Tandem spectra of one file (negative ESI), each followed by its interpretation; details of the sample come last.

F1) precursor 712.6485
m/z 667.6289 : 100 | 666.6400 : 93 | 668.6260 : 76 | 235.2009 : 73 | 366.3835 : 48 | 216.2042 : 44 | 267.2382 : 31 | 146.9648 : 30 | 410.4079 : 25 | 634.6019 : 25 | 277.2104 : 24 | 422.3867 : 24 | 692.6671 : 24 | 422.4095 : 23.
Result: Precursor loses CH3NO to 667.6289, CH2O2 to 666.6400, C6H6 to 634.6019. Best ion formula, uncertain: C43H86NO6-. Eluted at 369 s. CE 20.

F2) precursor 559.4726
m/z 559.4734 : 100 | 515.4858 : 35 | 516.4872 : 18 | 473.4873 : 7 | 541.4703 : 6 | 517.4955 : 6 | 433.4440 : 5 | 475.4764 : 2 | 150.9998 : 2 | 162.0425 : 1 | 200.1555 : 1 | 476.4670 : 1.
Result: Best ion formula, uncertain: C36H63O4-. A better scan would help confirm this. Eluted at 367 s. CE 20.

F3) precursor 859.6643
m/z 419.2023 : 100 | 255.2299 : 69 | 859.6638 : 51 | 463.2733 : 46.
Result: Best ion formula, uncertain: C52H91O9-. A better scan would help confirm this. Eluted at 372 s. CE 20.

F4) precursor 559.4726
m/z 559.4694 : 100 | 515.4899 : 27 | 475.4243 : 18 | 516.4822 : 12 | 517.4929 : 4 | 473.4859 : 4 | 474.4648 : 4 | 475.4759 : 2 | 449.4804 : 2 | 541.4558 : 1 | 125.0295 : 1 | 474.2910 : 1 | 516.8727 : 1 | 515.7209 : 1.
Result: Best ion formula, uncertain: C36H63O4-. Eluted at 367 s. CE 20.

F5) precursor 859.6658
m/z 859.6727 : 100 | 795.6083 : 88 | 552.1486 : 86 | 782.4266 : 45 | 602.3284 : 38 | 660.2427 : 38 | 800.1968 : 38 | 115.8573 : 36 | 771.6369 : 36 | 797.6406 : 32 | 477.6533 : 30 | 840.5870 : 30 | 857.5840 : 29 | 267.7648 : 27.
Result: Best ion formula, uncertain: C52H91O9-. A better scan would help confirm this. Much of the strong signal is not assigned to this ion. Eluted at 373 s. CE 20.

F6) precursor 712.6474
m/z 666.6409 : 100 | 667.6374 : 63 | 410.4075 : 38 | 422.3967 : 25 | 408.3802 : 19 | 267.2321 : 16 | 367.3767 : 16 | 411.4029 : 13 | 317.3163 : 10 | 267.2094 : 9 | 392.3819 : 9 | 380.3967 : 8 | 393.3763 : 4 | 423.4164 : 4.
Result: Precursor loses CH2O2 to 666.6409. Ion formula C43H86NO6-; adduct and structure open. A better scan would help confirm this. Eluted at 366 s. CE 20.

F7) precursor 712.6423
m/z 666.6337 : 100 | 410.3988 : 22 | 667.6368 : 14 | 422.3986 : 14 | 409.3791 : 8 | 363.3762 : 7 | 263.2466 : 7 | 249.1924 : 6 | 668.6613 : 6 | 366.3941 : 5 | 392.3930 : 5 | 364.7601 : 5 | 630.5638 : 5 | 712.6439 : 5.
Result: Precursor loses CH2O2 to 666.6337. Ion formula C43H86NO6-; adduct and structure open. A better scan would help confirm this. Eluted at 368 s. CE 20.

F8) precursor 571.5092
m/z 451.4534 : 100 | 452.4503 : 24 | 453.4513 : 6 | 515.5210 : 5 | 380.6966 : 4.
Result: [M-H]- of C38H68O3; a weak lead is 2(4-hydroxyphenyl)ethyl triacontanoate, CCCCCCCCCCCCCCCCCCCCCCCCCCCCCC(=O)OCCc1ccc(O)cc1 or something close to it. Eluted at 388 s. CE 20.
Candidates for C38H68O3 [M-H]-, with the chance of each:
- 2(4-hydroxyphenyl)ethyl triacontanoate, CCCCCCCCCCCCCCCCCCCCCCCCCCCCCC(=O)OCCc1ccc(O)cc1: 66%
- none of these: 34%

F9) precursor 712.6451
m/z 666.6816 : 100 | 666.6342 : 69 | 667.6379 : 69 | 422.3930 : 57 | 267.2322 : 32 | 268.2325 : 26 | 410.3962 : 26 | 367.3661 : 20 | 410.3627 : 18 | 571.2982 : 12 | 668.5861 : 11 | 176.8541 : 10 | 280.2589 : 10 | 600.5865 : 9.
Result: Ion formula C43H86NO6-; adduct and structure open. Much of the strong signal is not assigned to this ion. Eluted at 366 s. CE 20.

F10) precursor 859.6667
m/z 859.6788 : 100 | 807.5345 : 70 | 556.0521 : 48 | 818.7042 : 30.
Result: Best ion formula, uncertain: C52H91O9-. A better scan would help confirm this. Eluted at 372 s. CE 20.

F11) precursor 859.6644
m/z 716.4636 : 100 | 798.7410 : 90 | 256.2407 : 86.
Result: Best ion formula, uncertain: C52H91O9-. A better scan would help confirm this. Eluted at 370 s. CE 20.

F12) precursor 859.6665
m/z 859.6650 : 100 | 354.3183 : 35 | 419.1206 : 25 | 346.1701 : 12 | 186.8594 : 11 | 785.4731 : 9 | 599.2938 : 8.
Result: Best ion formula, uncertain: C52H91O9-. A better scan would help confirm this. Eluted at 373 s. CE 20.

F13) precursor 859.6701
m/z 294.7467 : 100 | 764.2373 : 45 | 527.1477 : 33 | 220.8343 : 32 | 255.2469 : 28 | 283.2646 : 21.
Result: Best ion formula, uncertain: C52H91O9-. A better scan would help confirm this. Much of the strong signal is not assigned to this ion. Eluted at 374 s. CE 20.

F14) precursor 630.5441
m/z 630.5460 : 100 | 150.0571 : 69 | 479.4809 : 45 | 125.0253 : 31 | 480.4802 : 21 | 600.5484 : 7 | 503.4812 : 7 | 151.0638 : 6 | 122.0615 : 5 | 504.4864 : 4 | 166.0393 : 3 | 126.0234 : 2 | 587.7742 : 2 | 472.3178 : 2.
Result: By mass alone: 125.0253 C6H5O3-, 122.0615 C7H8NO-. No formula scored well. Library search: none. Eluted at 386 s. CE 20.

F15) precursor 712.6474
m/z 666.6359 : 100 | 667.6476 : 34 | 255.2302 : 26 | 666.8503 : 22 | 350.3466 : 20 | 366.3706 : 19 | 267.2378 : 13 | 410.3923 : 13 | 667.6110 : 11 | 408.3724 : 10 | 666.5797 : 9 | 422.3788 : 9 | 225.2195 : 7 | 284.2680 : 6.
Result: Ion formula C43H86NO6-; adduct and structure open. A better scan would help confirm this. Eluted at 367 s. CE 20.

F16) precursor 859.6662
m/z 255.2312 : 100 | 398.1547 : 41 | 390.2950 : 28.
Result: Best ion formula, uncertain: C52H91O9-. A better scan would help confirm this. Eluted at 368 s. CE 20.

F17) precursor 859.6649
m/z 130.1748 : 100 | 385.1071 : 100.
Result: Best ion formula, uncertain: C52H91O9-. A better scan would help confirm this. Eluted at 369 s. CE 20.

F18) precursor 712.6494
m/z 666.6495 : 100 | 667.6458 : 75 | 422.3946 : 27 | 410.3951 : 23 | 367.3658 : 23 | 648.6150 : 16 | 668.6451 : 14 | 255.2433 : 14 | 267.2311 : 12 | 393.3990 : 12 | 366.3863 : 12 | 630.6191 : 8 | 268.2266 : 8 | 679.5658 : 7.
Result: Ion formula C43H86NO6-; adduct and structure open. A better scan would help confirm this. Eluted at 367 s. CE 20.

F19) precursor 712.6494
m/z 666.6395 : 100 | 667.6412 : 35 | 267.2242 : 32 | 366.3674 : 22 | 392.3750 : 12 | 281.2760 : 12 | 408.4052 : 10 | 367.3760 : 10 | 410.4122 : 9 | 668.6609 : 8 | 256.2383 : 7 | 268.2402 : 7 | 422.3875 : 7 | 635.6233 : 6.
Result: Ion formula C43H86NO6-; adduct and structure open. A better scan would help confirm this. Eluted at 368 s. CE 20.

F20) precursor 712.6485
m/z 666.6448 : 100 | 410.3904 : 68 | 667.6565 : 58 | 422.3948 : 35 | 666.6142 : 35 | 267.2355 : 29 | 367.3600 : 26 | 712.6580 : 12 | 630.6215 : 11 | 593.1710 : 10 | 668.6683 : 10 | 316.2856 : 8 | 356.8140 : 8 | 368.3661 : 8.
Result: Precursor loses CH2O2 to 666.6448. Best ion formula, uncertain: C43H86NO6-. Eluted at 369 s. CE 20.

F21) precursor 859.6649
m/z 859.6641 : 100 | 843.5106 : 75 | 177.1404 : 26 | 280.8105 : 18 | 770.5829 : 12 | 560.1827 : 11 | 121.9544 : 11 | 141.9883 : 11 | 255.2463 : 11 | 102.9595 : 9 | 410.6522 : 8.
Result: Best ion formula, uncertain: C52H91O9-. A better scan would help confirm this. Much of the strong signal is not assigned to this ion. Eluted at 369 s. CE 20.

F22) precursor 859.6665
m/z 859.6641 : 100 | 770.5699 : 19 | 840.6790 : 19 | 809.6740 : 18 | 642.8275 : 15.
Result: Best ion formula, uncertain: C52H91O9-. A better scan would help confirm this. Eluted at 373 s. CE 20.

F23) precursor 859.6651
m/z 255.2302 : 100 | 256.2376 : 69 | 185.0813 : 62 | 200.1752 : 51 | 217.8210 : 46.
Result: Best ion formula, uncertain: C52H91O9-. Eluted at 371 s. CE 20.

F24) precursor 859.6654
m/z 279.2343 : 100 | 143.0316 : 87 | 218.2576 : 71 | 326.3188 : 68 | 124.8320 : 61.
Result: Best ion formula, uncertain: C52H91O9-. A better scan would help confirm this. Eluted at 371 s. CE 20.

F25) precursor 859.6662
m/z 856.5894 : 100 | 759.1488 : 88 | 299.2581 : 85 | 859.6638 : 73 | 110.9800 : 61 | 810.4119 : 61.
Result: Best ion formula, uncertain: C52H91O9-. A better scan would help confirm this. Eluted at 368 s. CE 20.

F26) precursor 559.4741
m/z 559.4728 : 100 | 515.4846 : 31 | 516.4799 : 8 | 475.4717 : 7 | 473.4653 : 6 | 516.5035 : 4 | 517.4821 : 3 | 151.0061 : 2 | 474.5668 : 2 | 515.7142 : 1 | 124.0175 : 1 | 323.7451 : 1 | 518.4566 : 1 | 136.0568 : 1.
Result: Precursor loses CO2 to 515.4846. Best ion formula, uncertain: C36H63O4-. A better scan would help confirm this. Eluted at 366 s. CE 20.

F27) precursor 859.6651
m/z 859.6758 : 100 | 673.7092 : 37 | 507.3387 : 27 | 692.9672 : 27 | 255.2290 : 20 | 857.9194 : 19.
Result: Best ion formula, uncertain: C52H91O9-. A better scan would help confirm this. Eluted at 371 s. CE 20.

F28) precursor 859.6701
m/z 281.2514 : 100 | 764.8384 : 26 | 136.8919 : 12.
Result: Best ion formula, uncertain: C52H91O9-. A better scan would help confirm this. Eluted at 374 s. CE 20.

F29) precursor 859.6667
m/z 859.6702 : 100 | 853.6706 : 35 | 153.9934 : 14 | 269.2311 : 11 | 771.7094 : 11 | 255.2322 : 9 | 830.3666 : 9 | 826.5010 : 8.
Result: Best ion formula, uncertain: C52H91O9-. A better scan would help confirm this. Eluted at 372 s. CE 20.

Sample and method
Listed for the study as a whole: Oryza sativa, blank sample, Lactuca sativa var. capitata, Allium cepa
MS platform: Waters Xevo G2 Q-Tof
Sample: organism: Allium fistulosum; tissue: leaf, stem
Title: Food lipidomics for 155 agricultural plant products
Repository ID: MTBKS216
